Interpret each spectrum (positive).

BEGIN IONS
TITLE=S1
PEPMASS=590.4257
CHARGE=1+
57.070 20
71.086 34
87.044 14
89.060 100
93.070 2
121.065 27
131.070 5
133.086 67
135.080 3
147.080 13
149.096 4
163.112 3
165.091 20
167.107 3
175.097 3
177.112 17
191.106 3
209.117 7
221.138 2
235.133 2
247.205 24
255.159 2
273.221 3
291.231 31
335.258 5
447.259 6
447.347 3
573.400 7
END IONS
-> Tentatively CCCCCCCCCc1ccc(OCCOCCOCCOCCOCCOCCOCCOCCO)cc1 or a related isomer (C31H56O9, [M+NH4]+). Class: Phenol ethers. Retention 402 s.
Possible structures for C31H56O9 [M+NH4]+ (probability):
- CCCCCCCCCc1ccc(OCCOCCOCCOCCOCCOCCOCCOCCO)cc1: 0.30
- CCCCCCC(C)(C)c1ccc(OCCOCCOCCOCCOCCOCCOCCOCCO)cc1: 0.20
- something else: 0.50
Peak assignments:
- 57.070 = C4H9+
- 71.086 = C5H11+
- 87.044 = C4H7O2+
- 121.065 = C8H9O+
- 131.070 = C6H11O3+
- 147.080 = C10H11O+
- 165.091 = C10H13O2+
- 209.117 = C12H17O3+
- 247.205 = C17H27O+
- 291.231 = C19H31O2+
- 447.259 = C22H39O9+ loss of C9H21N
- 573.400 = C31H57O9+ loss of NH3

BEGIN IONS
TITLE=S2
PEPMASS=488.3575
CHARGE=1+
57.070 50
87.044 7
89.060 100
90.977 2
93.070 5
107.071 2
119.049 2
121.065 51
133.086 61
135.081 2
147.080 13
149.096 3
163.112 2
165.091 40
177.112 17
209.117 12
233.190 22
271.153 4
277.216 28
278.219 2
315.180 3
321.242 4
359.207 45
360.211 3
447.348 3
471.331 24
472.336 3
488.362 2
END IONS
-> Likely CC(C)(C)CC(C)(C)c1ccc(OCCOCCOCCOCCOCCOCCO)cc1 (C26H46O7, [M+NH4]+). Class: Benzene and substituted derivatives. Retention 400 s.
Possible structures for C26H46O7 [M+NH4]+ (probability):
- CC(C)(C)CC(C)(C)c1ccc(OCCOCCOCCOCCOCCOCCO)cc1: 0.78
- something else: 0.22
Peak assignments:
- 57.070 = C4H9+ (*C(C)(C)C)
- 87.044 = C4H7O2+
- 93.070 = C7H9+
- 121.065 = C8H9O+
- 147.080 = C10H11O+
- 165.091 = C10H13O2+
- 209.117 = C12H17O3+
- 233.190 = C16H25O+ (*CCOc1ccc(C(C)(C)CC(C)(C)C)cc1)
- 271.153 = C14H23O5+
- 359.207 = C18H31O7+ (*c1ccc(OCCOCCOCCOCCOCCOCCO)cc1)
- 471.331 = C26H47O7+ loss of NH3
- 488.362 = precursor

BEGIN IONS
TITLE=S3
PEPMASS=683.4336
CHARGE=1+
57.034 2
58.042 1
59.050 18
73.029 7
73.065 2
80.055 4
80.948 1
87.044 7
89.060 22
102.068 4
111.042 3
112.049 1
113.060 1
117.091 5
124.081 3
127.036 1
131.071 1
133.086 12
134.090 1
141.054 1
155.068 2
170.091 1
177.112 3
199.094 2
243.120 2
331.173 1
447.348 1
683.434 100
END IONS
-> Tentatively CCCCCCCCCc1ccc(OCCOCCOCCOCCOCCOCCOCCOCCOCCOCCO)cc1 or a related isomer (C35H64O11, [M+Na]+). Another ion of the same compound would help confirm this. Retention 400 s.
Peak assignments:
- 57.034 = C3H5O+
- 59.050 = C3H7O+
- 73.029 = C3H5O2+
- 73.065 = C4H9O+
- 87.044 = C4H7O2+
- 89.060 = C4H9O2+
- 111.042 = C4H8NaO2+
- 117.091 = C6H13O2+
- 127.036 = C4H8NaO3+
- 131.071 = C6H11O3+
- 133.086 = C6H13O3+
- 155.068 = C6H12NaO3+
- 177.112 = C8H17O4+
- 199.094 = C8H16NaO4+
- 243.120 = C10H20NaO5+
- 331.173 = C14H28NaO7+
- 447.348 = C28H47O4+
- 683.434 = precursor

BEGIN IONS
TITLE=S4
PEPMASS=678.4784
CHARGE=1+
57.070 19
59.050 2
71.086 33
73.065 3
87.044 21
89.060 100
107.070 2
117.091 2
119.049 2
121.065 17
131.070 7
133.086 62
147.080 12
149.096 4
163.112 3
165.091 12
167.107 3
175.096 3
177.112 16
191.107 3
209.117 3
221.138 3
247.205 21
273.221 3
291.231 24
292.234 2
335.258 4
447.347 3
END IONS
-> Tentatively CCCCCCCCCc1ccc(OCCOCCOCCOCCOCCOCCOCCOCCOCCOCCO)cc1 or a related isomer (C35H64O11, [M+NH4]+). Retention 400 s.
Possible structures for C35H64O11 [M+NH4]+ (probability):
- CCCCCCCCCc1ccc(OCCOCCOCCOCCOCCOCCOCCOCCOCCOCCO)cc1: 0.18
- CCCCCCC(C)(C)c1ccc(OCCOCCOCCOCCOCCOCCOCCOCCOCCOCCO)cc1: 0.14
- CC(C)CC(C)CC(C)c1ccc(OCCOCCOCCOCCOCCOCCOCCOCCOCCOCCO)cc1: 0.06
- something else: 0.62
Peak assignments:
- 57.070 = C4H9+
- 71.086 = C5H11+
- 87.044 = C4H7O2+
- 89.060 = C4H9O2+
- 121.065 = C8H9O+
- 131.070 = C6H11O3+
- 133.086 = C6H13O3+
- 147.080 = C10H11O+
- 165.091 = C10H13O2+
- 177.112 = C8H17O4+
- 247.205 = C17H27O+
- 291.231 = C19H31O2+

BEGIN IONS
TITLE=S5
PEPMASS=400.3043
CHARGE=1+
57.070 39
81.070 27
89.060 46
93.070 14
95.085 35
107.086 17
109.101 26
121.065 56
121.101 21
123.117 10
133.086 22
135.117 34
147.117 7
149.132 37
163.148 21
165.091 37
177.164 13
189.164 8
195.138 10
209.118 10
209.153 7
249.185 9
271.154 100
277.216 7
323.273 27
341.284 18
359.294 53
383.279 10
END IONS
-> Tentatively Triton X-45(n=4), CC(C)(C)CC(C)(C)c1ccc(OCCOCCOCCOCCO)cc1 (C22H38O5, [M+NH4]+). A better scan would help confirm this. Retention 401 s.
Possible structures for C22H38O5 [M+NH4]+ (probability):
- Triton X-45(n=4), CC(C)(C)CC(C)(C)c1ccc(OCCOCCOCCOCCO)cc1: 0.58
- something else: 0.42
Peak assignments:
- 57.070 = C4H9+
- 81.070 = C6H9+
- 93.070 = C7H9+
- 95.085 = C7H11+
- 107.086 = C8H11+
- 109.101 = C8H13+
- 121.065 = C8H9O+
- 121.101 = C9H13+
- 123.117 = C9H15+
- 135.117 = C10H15+
- 147.117 = C11H15+
- 149.132 = C11H17+
- 163.148 = C12H19+
- 165.091 = C10H13O2+
- 177.164 = C13H21+
- 189.164 = C14H21+
- 195.138 = C12H19O2+
- 209.118 = C12H17O3+ loss of C10H25NO2
- 209.153 = C13H21O2+ loss of C9H21NO3
- 271.154 = C14H23O5+ loss of C8H19N
- 383.279 = C22H39O5+ loss of NH3

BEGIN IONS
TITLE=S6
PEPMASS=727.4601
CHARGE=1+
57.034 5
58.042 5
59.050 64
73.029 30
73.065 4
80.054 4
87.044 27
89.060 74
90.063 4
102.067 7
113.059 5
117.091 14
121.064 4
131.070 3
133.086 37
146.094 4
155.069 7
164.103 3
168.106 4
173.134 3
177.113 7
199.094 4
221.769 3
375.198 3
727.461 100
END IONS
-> Tentatively CCCCCCCCCc1ccc(OCCOCCOCCOCCOCCOCCOCCOCCOCCOCCOCCO)cc1 or a related isomer (C37H68O12, [M+Na]+). Another ion of the same compound would help confirm this. Retention 400 s.
Peak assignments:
- 57.034 = C3H5O+
- 59.050 = C3H7O+
- 73.029 = C3H5O2+
- 73.065 = C4H9O+
- 87.044 = C4H7O2+
- 89.060 = C4H9O2+
- 113.059 = C6H9O2+
- 117.091 = C6H13O2+
- 121.064 = C8H9O+
- 133.086 = C6H13O3+
- 155.069 = C8H11O3+
- 177.113 = C8H17O4+
- 199.094 = C8H16NaO4+
- 375.198 = C16H32NaO8+
- 727.461 = precursor

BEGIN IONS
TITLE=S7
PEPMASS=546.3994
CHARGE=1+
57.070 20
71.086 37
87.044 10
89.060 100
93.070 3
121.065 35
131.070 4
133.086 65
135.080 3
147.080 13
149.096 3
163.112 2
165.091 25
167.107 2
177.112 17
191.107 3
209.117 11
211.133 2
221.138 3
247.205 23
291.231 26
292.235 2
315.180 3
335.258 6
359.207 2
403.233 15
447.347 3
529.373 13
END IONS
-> Tentatively CCCCCCCCCc1ccc(OCCOCCOCCOCCOCCOCCOCCO)cc1 or a related isomer (C29H52O8, [M+NH4]+). Class: Benzene and substituted derivatives. Retention 403 s.
Possible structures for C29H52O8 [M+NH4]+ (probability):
- CCCCCCCCCc1ccc(OCCOCCOCCOCCOCCOCCOCCO)cc1: 0.22
- CCCCCCC(C)(C)c1ccc(OCCOCCOCCOCCOCCOCCOCCO)cc1: 0.18
- something else: 0.60
Peak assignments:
- 57.070 = C4H9+
- 71.086 = C5H11+
- 87.044 = C4H7O2+
- 121.065 = C8H9O+
- 147.080 = C10H11O+
- 165.091 = C10H13O2+
- 209.117 = C12H17O3+
- 247.205 = C17H27O+
- 291.231 = C19H31O2+
- 403.233 = C20H35O8+ loss of C9H21N
- 529.373 = C29H53O8+ loss of NH3

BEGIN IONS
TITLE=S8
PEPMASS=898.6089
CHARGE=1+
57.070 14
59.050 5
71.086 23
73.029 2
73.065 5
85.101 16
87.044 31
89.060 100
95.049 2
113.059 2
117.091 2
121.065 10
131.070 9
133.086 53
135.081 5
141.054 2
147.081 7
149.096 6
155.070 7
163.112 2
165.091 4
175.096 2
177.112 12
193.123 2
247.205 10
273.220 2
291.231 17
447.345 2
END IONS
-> Tentatively CCCCCCCCCc1ccc(OCCOCCOCCOCCOCCOCCOCCOCCOCCOCCOCCOCCOCCOCCOCCO)cc1 or a related isomer (C45H84O16, [M+NH4]+). Class: Phenol ethers. Retention 402 s.
Possible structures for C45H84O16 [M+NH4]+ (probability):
- CCCCCCCCCc1ccc(OCCOCCOCCOCCOCCOCCOCCOCCOCCOCCOCCOCCOCCOCCOCCO)cc1: 0.38
- CCCCCCCCCc1ccccc1OCCOCCOCCOCCOCCOCCOCCOCCOCCOCCOCCOCCOCCOCCOCCO: 0.06
- CCC(C)CCC(CC)c1ccc(OCCOCCOCCOCCOCCOCCOCCOCCOCCOCCOCCOCCOCCOCCOCCO)cc1: 0.04
- CCCCCCC(C)(C)c1ccc(OCCOCCOCCOCCOCCOCCOCCOCCOCCOCCOCCOCCOCCOCCOCCO)cc1: 0.04
- CCCCCC(C)(CC)c1ccc(OCCOCCOCCOCCOCCOCCOCCOCCOCCOCCOCCOCCOCCOCCOCCO)cc1: 0.03
- something else: 0.45
Peak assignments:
- 57.070 = C4H9+
- 59.050 = C3H7O+
- 71.086 = C5H11+
- 73.065 = C4H9O+
- 85.101 = C6H13+
- 87.044 = C4H7O2+
- 89.060 = C4H9O2+
- 121.065 = C8H9O+
- 131.070 = C6H11O3+
- 133.086 = C6H13O3+
- 135.081 = C9H11O+
- 147.081 = C10H11O+
- 149.096 = C10H13O+
- 155.070 = C8H11O3+
- 165.091 = C10H13O2+
- 177.112 = C8H17O4+
- 247.205 = C17H27O+
- 291.231 = C19H31O2+

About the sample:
Species: Homo sapiens
MS platform: Q Exactive
Sample: treatment: stored in buffer; material: stool; method: C18 RP UHPLC positive, Q Exactive
Study: Neurogerm Core buffer-stored samples.
Tags: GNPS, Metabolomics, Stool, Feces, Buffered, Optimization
